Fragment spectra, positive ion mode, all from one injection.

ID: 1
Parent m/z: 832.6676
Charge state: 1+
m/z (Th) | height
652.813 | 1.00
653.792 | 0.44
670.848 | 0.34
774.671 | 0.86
Best ion formula, uncertain: C48H91NNaO8+. Another ion of the same compound would help confirm this. Retention 23.6 min.

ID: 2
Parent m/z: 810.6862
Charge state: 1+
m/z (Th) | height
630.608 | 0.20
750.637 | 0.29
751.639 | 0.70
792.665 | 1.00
Best ion formula, uncertain: C48H92NO8+. A better scan would help confirm this. Retention 23.6 min.

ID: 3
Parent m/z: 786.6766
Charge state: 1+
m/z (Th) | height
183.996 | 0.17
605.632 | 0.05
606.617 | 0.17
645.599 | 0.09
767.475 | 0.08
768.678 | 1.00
Best ion formula, uncertain: C46H90NO8+. What was isolated is the M+2 isotope of that ion. Retention 23.7 min.

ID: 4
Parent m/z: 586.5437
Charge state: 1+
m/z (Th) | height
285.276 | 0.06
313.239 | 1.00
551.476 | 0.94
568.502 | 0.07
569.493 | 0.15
Best ion formula, uncertain: C35H72NO5+. Much of the strong signal is not assigned to this ion. Retention 23.4 min.

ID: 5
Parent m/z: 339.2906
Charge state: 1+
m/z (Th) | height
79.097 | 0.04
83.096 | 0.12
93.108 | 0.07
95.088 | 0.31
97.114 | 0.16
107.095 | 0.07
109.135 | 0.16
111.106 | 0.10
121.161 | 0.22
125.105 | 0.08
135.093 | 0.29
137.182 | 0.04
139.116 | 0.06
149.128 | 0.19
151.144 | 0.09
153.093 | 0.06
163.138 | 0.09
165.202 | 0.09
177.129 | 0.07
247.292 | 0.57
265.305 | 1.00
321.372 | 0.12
Composition C21H39O3+; not identified further. A better scan would help confirm this. Much of the strong signal is not assigned to this ion. Retention 23.5 min.

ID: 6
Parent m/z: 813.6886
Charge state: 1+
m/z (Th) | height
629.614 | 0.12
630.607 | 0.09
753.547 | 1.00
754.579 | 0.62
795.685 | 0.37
Best ion formula, uncertain: C47H94N2O6P+. A better scan would help confirm this. Much of the strong signal is not assigned to this ion. Retention 23.3 min.

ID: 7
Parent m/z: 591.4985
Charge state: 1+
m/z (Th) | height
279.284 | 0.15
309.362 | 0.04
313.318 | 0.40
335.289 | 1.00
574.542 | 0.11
Best ion formula, uncertain: C35H68NaO5+. Another ion of the same compound would help confirm this. Retention 23.4 min.

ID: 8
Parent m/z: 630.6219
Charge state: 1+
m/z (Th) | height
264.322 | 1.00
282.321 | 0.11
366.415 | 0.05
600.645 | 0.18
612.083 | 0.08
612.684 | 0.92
Composition C42H80NO2+; not identified further. A better scan would help confirm this. Much of the strong signal is not assigned to this ion. Retention 23.7 min.

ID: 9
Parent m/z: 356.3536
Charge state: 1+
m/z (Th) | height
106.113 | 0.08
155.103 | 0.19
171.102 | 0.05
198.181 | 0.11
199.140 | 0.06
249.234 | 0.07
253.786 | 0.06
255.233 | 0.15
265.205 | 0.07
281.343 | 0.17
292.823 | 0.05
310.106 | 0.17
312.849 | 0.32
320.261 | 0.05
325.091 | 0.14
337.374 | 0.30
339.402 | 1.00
Best ion formula, uncertain: C22H46NO2+. Much of the strong signal is not assigned to this ion. Retention 23.5 min.

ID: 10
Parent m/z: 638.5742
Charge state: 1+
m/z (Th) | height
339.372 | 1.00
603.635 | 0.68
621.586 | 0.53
Likely inorganic or metal-containing ion. Retention 23.5 min.

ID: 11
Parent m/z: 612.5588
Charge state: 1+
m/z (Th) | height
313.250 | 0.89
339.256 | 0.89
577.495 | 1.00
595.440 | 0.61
Composition C37H74NO5+; not identified further. A better scan would help confirm this. Much of the strong signal is not assigned to this ion. Retention 23.4 min.

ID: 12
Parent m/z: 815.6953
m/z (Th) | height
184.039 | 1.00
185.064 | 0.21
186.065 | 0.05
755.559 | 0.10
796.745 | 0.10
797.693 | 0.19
Best ion formula, uncertain: C47H94N2O6P+. What was isolated is the M+2 isotope of that ion. Retention 23.4 min.

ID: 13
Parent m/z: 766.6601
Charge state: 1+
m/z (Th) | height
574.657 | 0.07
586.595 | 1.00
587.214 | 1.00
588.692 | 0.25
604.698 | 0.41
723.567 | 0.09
Composition C46H88NO7+; not identified further. A better scan would help confirm this. Much of the strong signal is not assigned to this ion. Retention 23.7 min.

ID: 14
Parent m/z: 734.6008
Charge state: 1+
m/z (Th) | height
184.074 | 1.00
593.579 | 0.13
Best ion formula, uncertain: C41H83NO7P+. What was isolated is the M+2 isotope of that ion. Retention 23.3 min.

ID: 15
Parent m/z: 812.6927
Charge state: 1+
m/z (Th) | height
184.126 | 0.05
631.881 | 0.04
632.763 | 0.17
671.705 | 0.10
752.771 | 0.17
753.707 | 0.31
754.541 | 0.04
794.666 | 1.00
Best ion formula, uncertain: C48H92NO8+. What was isolated is the M+2 isotope of that ion. Retention 23.7 min.

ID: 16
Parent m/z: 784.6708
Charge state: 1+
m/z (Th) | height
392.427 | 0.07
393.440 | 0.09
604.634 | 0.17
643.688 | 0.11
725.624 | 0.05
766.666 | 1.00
Best ion formula, uncertain: C46H90NO8+. Retention 23.7 min.

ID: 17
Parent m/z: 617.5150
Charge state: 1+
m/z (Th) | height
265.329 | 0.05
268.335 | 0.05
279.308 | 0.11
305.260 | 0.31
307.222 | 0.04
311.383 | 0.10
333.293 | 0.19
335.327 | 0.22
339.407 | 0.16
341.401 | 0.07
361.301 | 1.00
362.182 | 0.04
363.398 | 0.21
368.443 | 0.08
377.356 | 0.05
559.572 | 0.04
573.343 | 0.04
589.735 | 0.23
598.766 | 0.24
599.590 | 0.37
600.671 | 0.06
Best ion formula, uncertain: C37H70NaO5+. Another ion of the same compound would help confirm this. Retention 23.6 min.

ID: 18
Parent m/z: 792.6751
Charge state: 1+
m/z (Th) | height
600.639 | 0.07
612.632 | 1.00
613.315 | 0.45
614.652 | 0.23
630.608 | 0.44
Tentatively the lipid HexCer 42:2;O2 (C48H91NO8, [M+H-H2O]+). A better scan would help confirm this. Retention 23.7 min.
Peak formulas, by exact mass: 612.632: C39H82NO3+ (loss of C9H8O4); 630.608: C38H80NO5+ (loss of C10H10O2)

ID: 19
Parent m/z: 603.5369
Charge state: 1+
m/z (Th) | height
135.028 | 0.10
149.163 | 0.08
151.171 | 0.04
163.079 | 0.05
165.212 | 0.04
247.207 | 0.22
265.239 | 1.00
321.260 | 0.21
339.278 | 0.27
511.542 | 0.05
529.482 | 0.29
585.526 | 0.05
Best ion formula, uncertain: C39H71O4+. Much of the strong signal is not assigned to this ion. Retention 23.5 min.

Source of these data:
Organism or sample type: Homo sapiens
Mass spectrometer: LTQ Orbitrap Velos
Time: 48 h
Treatment: viral protein S plasmid
Strain: HEK293T
Material: cells
Title: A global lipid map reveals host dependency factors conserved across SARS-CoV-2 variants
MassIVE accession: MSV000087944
